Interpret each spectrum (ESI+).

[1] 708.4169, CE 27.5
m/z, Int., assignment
67.0551, 27, C5H7+
79.0550, 18, C6H7+
81.0342, 44, C5H5O+
81.0706, 33, C6H9+
91.0548, 16, C7H7+
93.0705, 24, C7H9+
95.0498, 16, C6H7O+
267.1591, 47, C15H23O4+
269.1748, 47, C15H25O4+
461.2899, 100, 
Annotation: Tentative composition C34H62NO14+. Estimated probability 0.77.

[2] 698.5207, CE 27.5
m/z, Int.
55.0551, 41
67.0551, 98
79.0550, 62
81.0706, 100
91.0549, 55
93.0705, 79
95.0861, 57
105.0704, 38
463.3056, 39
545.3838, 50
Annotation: Low-mass fragments fit 105.0704 C8H9+, 95.0861 C7H11+, 91.0549 C7H7+. No confident formula. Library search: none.

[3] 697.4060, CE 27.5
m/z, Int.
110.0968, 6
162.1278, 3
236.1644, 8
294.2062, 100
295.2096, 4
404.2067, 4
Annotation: Low-mass fragments fit 110.0968 C7H12N+. Tentative formulas, best first: C39H57N2O9+, score 0.35. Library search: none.

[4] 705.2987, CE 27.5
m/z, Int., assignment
83.0609, 14, C4H7N2+
86.0970, 13, C5H12N+
93.0452, 11, C5H5N2+
110.0715, 100, C5H8N3+
118.0654, 9, C8H8N+
146.0599, 11, C9H8NO+
250.0932, 6, 
568.2387, 6, 
687.2872, 10, C34H39N8O8+ (H2O lost)
705.2975, 22, C34H41N8O9+ (precursor)
Annotation: Tentative composition C34H41N8O9+. Estimated probability 0.83.
Candidates for C34H40N8O9 [M+H]+, with the chance of each: CC(NC(=O)C(Cc1cnc[nH]1)NC(=O)C(Cc1c[nH]c2ccccc12)NC(=O)C(N)CCC(=O)O)C(=O)NC(Cc1ccc(O)cc1)C(=O)O 0.14; none of these 0.86

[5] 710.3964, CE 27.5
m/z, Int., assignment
67.0550, 20, C5H7+
81.0342, 30, C5H5O+
91.0548, 21, C7H7+
109.1016, 29, C8H13+
133.1013, 42, C10H13+
151.1118, 21, C10H15O+
253.1435, 100, C14H21O4+
267.1592, 42, C15H23O4+
271.1541, 25, C14H23O5+
463.2689, 56, 
Annotation: Tentative composition C33H60NO15+. Estimated probability 0.58.

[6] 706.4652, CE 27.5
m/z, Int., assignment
60.0816, 7, C3H10N+
71.0737, 4, 
86.0971, 36, C5H12N+
98.9846, 4, 
104.1074, 3, 
125.0000, 25, C2H6O4P+
184.0733, 100, C5H15NO4P+
706.4678, 8, C36H69NO10P+ (precursor)
Annotation: Composition C36H69NO10P+; not identified further. Likely class: Glycerophospholipids. Estimated probability 0.98.

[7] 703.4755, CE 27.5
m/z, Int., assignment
67.0551, 2, C5H7+
79.0549, 1, C6H7+
81.0704, 2, C6H9+
91.0550, 2, C7H7+
93.0704, 1, C7H9+
95.0859, 1, C7H11+
105.0705, 1, C8H9+
335.2195, 7, C18H32NaO4+
391.2447, 4, C21H36NaO5+
703.4750, 100, C39H68NaO9+ (precursor)
Annotation: Tentative composition C39H68NaO9+.

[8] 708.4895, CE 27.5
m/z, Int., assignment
57.0708, 73, C4H9+
87.0447, 26, C4H7O2+
89.0603, 100, C4H9O2+
121.0651, 26, C8H9O+
133.0861, 67, C6H13O3+
177.1124, 32, C8H17O4+
233.1900, 21, C16H25O+
277.2162, 32, C18H29O2+
691.4620, 16, C36H67O12+ (NH3 lost)
708.4935, 17, C36H70NO12+ (precursor)
Annotation: Tentatively Octoxynol-11, CC(C)(C)CC(C)(C)c1ccc(OCCOCCOCCOCCOCCOCCOCCOCCOCCOCCOCCO)cc1 (C36H66O12, [M+NH4]+). Likely class: Benzene and substituted derivatives. Estimated probability 0.64.
Candidates for C36H66O12 [M+NH4]+, with the chance of each: Octoxynol-11, CC(C)(C)CC(C)(C)c1ccc(OCCOCCOCCOCCOCCOCCOCCOCCOCCOCCOCCO)cc1 0.64; CCCCCCCCc1ccc(OCCOCCOCCOCCOCCOCCOCCOCCOCCOCCOCCO)cc1 0.03; none of these 0.33

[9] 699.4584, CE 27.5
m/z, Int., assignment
60.0453, 6, C2H6NO+
68.0503, 2, 
250.2531, 5, C17H32N+
268.2637, 11, C17H34NO+
286.2741, 100, C17H36NO2+
287.2776, 4, 
414.1912, 2, 
Annotation: Tentative composition C40H63N2O8+. Estimated probability 0.77.

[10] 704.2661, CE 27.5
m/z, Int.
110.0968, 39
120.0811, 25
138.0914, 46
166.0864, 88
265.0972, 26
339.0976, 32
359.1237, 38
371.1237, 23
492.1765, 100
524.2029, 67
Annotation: Mass differences fit C6H12O6 to 524.2029. Low-mass fragments fit 138.0914 C8H12NO+, 120.0811 C8H10N+, 110.0968 C7H12N+. No confident formula. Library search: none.

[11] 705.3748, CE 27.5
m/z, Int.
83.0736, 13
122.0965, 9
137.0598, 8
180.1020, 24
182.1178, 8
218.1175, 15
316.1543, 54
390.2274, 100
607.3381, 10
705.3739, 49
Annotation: Low-mass fragments fit 122.0965 C8H12N+. Tentative formulas, best first: C40H53N2O9+, score 0.14. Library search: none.

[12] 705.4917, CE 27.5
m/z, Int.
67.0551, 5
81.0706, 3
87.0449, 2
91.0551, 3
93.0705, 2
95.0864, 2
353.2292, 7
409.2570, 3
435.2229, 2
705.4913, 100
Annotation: No confident formula. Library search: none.

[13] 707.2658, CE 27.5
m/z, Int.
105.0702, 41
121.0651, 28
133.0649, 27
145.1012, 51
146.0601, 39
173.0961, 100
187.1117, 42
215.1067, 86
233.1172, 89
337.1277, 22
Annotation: Low-mass fragments fit 145.1012 C11H13+, 121.0651 C8H9O+, 105.0702 C8H9+. Tentative formulas, best first: C33H43N2O15+, score 0.41. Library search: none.

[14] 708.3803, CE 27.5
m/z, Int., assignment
79.0549, 16, C6H7+
81.0342, 42, C5H5O+
81.0705, 15, C6H9+
93.0704, 16, C7H9+
95.0497, 15, C6H7O+
267.1591, 29, C15H23O4+
283.1538, 24, C15H23O5+
457.2585, 24, 
475.2690, 100, 
493.2794, 19, 
Annotation: C33H58NO15+; most likely C33H54O15 as [M+NH4]+. No structure assigned. Estimated probability 0.89.

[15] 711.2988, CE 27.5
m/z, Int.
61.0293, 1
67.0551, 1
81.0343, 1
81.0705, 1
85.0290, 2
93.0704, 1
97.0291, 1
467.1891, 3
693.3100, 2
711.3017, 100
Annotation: Low-mass fragments fit 93.0704 C7H9+, 85.0290 C4H5O2+, 81.0705 C6H9+. No confident formula. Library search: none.

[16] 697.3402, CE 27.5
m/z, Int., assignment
61.0292, 4, C2H5O2+
69.0344, 2, C4H5O+
73.0294, 2, C3H5O2+
81.0342, 5, C5H5O+
85.0290, 5, C4H5O2+
91.0395, 2, C3H7O3+
91.0549, 2, C7H7+
97.0288, 3, C5H5O2+
469.2043, 11, C21H34NaO10+
697.3403, 100, C33H54NaO14+ (precursor)
Annotation: A weak lead: MGDG 24:4;O4, C33H54O14, [M+Na]+. Estimated probability 0.52.

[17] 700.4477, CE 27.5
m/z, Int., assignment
57.0708, 47, C4H9+
61.0293, 17, C2H5O2+
71.0863, 37, C5H11+
81.0706, 20, C6H9+
85.0291, 19, C4H5O2+
85.1018, 21, C6H13+
95.0861, 30, C7H11+
267.2682, 19, C18H35O+
341.3050, 100, C21H41O3+
359.3155, 43, C21H43O4+
Annotation: Tentative composition C33H66NO14+.

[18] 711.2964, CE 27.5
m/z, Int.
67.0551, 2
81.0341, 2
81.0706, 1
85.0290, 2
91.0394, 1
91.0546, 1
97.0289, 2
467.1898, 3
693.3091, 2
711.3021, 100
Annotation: Low-mass fragments fit 97.0289 C5H5O2+, 91.0546 C7H7+, 91.0394 C3H7O3+, 85.0290 C4H5O2+. No confident formula. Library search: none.

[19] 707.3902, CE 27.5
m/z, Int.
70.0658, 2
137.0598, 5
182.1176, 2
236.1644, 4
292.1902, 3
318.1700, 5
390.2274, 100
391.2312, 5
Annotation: Tentative formulas, best first: C40H55N2O9+, score 0.14. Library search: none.

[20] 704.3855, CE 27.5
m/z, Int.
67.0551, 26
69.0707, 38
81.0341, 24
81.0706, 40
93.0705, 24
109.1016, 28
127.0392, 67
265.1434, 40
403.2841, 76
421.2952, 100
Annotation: Low-mass fragments fit 127.0392 C6H7O3+, 109.1016 C8H13+, 93.0705 C7H9+. No confident formula. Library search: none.

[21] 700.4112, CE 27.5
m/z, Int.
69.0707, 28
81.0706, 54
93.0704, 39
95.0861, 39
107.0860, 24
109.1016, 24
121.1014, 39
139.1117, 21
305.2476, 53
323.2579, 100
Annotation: Low-mass fragments fit 139.1117 C9H15O+, 121.1014 C9H13+, 109.1016 C8H13+, 107.0860 C8H11+, 95.0861 C7H11+, 93.0704 C7H9+. No confident formula. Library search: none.

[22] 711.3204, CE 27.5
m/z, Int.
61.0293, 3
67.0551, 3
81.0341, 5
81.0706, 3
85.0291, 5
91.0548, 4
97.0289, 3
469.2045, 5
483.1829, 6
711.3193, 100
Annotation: Low-mass fragments fit 97.0289 C5H5O2+, 91.0548 C7H7+. No confident formula. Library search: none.

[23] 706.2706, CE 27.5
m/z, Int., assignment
103.0547, 44, C8H7+
105.0703, 13, C8H9+
131.0493, 100, C9H7O+
133.0649, 12, C9H9O+
137.0598, 9, C8H9O2+
151.0391, 37, C8H7O3+
161.0598, 43, C10H9O2+
163.0754, 48, C10H11O2+
187.0758, 3, 
311.1276, 5, C19H19O4+
Annotation: C34H44NO15+; most likely C34H40O15 as [M+NH4]+. No structure assigned. Estimated probability 0.80.
Candidates for C34H40O15 [M+NH4]+, with the chance of each: COc1cc(C(=O)OCC2OC(Oc3ccc(C(O)C(CO)Oc4ccc(C=CCO)cc4OC)cc3OC)C(O)C(O)C2O)ccc1O 0.19; none of these 0.81

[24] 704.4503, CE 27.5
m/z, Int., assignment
60.0817, 7, C3H10N+
71.0738, 3, 
86.0971, 31, C5H12N+
98.9847, 3, 
104.1075, 2, 
125.0001, 19, C2H6O4P+
184.0734, 100, C5H15NO4P+
704.4517, 7, C36H67NO10P+ (precursor)
Annotation: A weak lead: PC 28:3;O2, C36H66NO10P, [M+H]+. Estimated probability 0.66.

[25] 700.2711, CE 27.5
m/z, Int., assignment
110.0968, 25, C7H12N+
138.0914, 43, C8H12NO+
149.0598, 20, C9H9O2+
166.0863, 68, C9H12NO2+
172.0392, 21, C10H6NO2+
209.0810, 41, C11H13O4+
325.1178, 22, C18H17N2O4+
373.1395, 23, C19H21N2O6+
506.1924, 100, C27H28N3O7+
538.2183, 43, C28H32N3O8+
Annotation: Tentative composition C34H42N3O13+. Estimated probability 0.67.

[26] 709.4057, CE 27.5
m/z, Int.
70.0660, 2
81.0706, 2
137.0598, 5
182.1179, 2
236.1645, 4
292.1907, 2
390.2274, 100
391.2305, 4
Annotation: Tentative formulas, best first: C40H57N2O9+, score 0.17. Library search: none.

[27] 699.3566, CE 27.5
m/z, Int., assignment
232.0710, 1, 
259.0796, 1, 
347.0970, 1, C14H19O10+
537.3037, 18, C27H46NaO9+
538.3085, 1, 
699.3563, 100, C33H56NaO14+ (precursor)
Annotation: Tentative composition C33H56NaO14+. Estimated probability 0.81.

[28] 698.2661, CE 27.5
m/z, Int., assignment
69.0343, 8, C4H5O+
85.0291, 22, C4H5O2+
97.0290, 8, C5H5O2+
127.0392, 13, C6H7O3+
239.1068, 16, C16H15O2+
253.1224, 8, C17H17O2+
256.1096, 9, 
271.1329, 100, C17H19O3+
281.1173, 20, C18H17O3+
295.1328, 14, C19H19O3+
Annotation: C32H44NO16+; most likely C32H40O16 as [M+NH4]+. No structure assigned. Estimated probability 0.72.

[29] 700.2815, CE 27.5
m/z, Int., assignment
85.0291, 45, C4H5O2+
97.0290, 14, C5H5O2+
137.0598, 82, C8H9O2+
145.0497, 17, C6H9O4+
175.0755, 100, C11H11O2+
187.0754, 30, C12H11O2+
205.0860, 22, C12H13O3+
235.0965, 35, C13H15O4+
323.1279, 11, C20H19O4+
341.1386, 14, C20H21O5+
Annotation: [M+NH4]+ of C32H42O16; a weak lead is Pinoresinol diglucoside, COc1cc(C2OCC3C(c4ccc(OC5OC(CO)C(O)C(O)C5O)c(OC)c4)OCC23)ccc1OC1OC(CO)C(O)C(O)C1O or something close to it. Likely class: Lignan glycosides. Estimated probability 0.61.
Candidates for C32H42O16 [M+NH4]+, with the chance of each: Pinoresinol diglucoside, COc1cc(C2OCC3C(c4ccc(OC5OC(CO)C(O)C(O)C5O)c(OC)c4)OCC23)ccc1OC1OC(CO)C(O)C(O)C1O 0.61; none of these 0.39

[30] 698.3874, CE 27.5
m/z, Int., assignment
70.0659, 100, C4H8N+
98.0606, 49, C5H8NO+
116.0710, 12, C5H10NO2+
126.0552, 42, C6H8NO2+
195.1129, 19, C10H15N2O2+
213.1234, 51, C10H17N2O3+
310.1760, 40, C15H24N3O4+
407.2286, 13, C20H31N4O5+
504.2818, 62, C25H38N5O6+
698.3867, 25, C35H52N7O8+ (precursor)
Annotation: [M+H]+ of C35H51N7O8; probably O=C(O)C1CCCN1C(=O)C1CCCN1C(=O)C1CCCN1C(=O)C1CCCN1C(=O)C1CCCN1C(=O)C1CCCN1C(=O)C1CCCN1 or a near isomer. Likely class: Carboxylic acids and derivatives. Estimated probability 0.72.
Candidates for C35H51N7O8 [M+H]+, with the chance of each: O=C(O)C1CCCN1C(=O)C1CCCN1C(=O)C1CCCN1C(=O)C1CCCN1C(=O)C1CCCN1C(=O)C1CCCN1C(=O)C1CCCN1 0.72; none of these 0.28

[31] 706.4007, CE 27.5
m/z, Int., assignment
67.0551, 20, C5H7+
79.0549, 22, C6H7+
81.0342, 41, C5H5O+
81.0706, 18, C6H9+
91.0548, 32, C7H7+
93.0704, 17, C7H9+
95.0497, 17, C6H7O+
105.0703, 18, C8H9+
267.1591, 67, C15H23O4+
459.2740, 100, 
Annotation: C34H60NO14+; most likely C34H56O14 as [M+NH4]+. No structure assigned. Estimated probability 0.78.

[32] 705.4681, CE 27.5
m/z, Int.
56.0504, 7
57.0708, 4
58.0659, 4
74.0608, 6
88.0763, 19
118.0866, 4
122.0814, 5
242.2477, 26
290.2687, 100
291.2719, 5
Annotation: Low-mass fragments fit 88.0763 C4H10NO+. Tentative formulas, best first: C39H65N2O9+, score 0.37. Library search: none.

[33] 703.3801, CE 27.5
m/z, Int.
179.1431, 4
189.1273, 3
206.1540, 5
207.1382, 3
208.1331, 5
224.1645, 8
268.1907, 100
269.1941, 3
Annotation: Tentative formulas, best first: C37H55N2O11+, score 0.31. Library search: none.

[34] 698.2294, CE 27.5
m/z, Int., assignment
69.0343, 14, C4H5O+
81.0342, 14, C5H5O+
85.0291, 35, C4H5O2+
109.0288, 13, C6H5O2+
127.0392, 27, C6H7O3+
225.0910, 35, C15H13O2+
253.0860, 47, C16H13O3+
271.0965, 100, C16H15O4+
295.0966, 15, C18H15O4+
313.1073, 19, C18H17O5+
Annotation: C31H40NO17+; most likely C31H36O17 as [M+NH4]+. No structure assigned. Estimated probability 0.83.

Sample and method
Source given for the study: Stemona japonica
MS platform: Q Exactive
Project: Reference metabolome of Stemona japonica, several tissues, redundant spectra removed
